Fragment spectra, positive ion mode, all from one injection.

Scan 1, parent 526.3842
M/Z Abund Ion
198.1237 100 C9H16N3O2+
508.3746 61 C28H50N3O5+ (loss of H2O)
462.3695 48 C27H48N3O3+ (loss of CH2O2 + H2O)
244.1291 47 C10H18N3O4+
81.0700 46 C6H9+
120.0808 46 C8H10N+
95.0855 38 C7H11+
163.0867 38 C9H11N2O+
526.3857 36 C28H52N3O6+ precursor
180.1132 35 C9H14N3O+
166.0864 33 C9H12NO2+
109.1011 25 C8H13+
135.1168 25 C10H15+
121.1013 20 C9H13+
119.0855 19 C9H11+
67.0546 19 C5H7+
136.0757 18 C8H10NO+
93.0699 18 C7H9+
107.0855 17 C8H11+
89.0598 17
444.3601 16 C27H46N3O2+ (loss of CH6O4)
139.1116 15 C9H15O+
167.0900 15
69.0703 15 C5H9+
121.0842 14
83.0857 13 C6H11+
149.1323 13 C11H17+
99.0805 12 C6H11O+
227.2011 12 C14H27O2+
509.3770 11
147.1170 10 C11H15+
55.0548 9 C4H7+
84.0809 9 C5H10N+
133.1009 9
123.1169 9 C9H15+
145.1013 9 C11H13+
Assignment: Best ion formula, uncertain: C28H52N3O6+. (p = 0.86). Observed at 5.7 min.

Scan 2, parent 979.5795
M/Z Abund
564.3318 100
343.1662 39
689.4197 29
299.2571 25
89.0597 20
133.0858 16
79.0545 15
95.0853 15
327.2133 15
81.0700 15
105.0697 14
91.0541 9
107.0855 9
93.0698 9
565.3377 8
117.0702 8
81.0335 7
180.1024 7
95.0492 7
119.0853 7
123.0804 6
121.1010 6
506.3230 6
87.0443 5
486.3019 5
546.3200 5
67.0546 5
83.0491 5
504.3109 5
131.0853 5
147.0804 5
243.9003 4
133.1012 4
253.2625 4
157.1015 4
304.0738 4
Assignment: By mass alone: 123.0804 C8H11O+, 121.1010 C9H13+, 119.0853 C9H11+, 117.0702 C9H9+, 107.0855 C8H11+, 105.0697 C8H9+, 95.0853 C7H11+, 95.0492 C6H7O+, 93.0698 C7H9+, 91.0541 C7H7+, 89.0597 C4H9O2+, 87.0443 C4H7O2+, 81.0700 C6H9+, 81.0335 C5H5O+, 79.0545 C6H7+. Observed at 5.9 min.

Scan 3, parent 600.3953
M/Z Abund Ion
199.1691 100 C12H23O2+ (*CCOC(=O)CCCCCCCCC)
103.0389 13 C4H7O3+ (*CCOCC(=O)O)
89.0597 12 C4H9O2+
133.0858 6
200.1724 5
87.0441 3
71.0858 3
57.0703 2
85.1012 2
Assignment: [M+NH4]+ of C28H54O12, probably CCCCCCCCCC(=O)OCCOCCOCCOCCOCCOCCOCCOCCOCC(=O)O. Class: Carboxylic acids and derivatives. (p = 0.78). Observed at 6.0 min.
Candidates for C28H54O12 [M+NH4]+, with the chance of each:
0.78 CCCCCCCCCC(=O)OCCOCCOCCOCCOCCOCCOCCOCCOCC(=O)O
0.22 something else

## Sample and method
Sample origin: Homo sapiens
Instrument: Q Exactive
Study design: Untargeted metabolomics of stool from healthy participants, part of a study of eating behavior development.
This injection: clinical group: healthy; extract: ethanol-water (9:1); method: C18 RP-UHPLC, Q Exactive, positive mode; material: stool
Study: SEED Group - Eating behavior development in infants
Keywords: Metabolomics
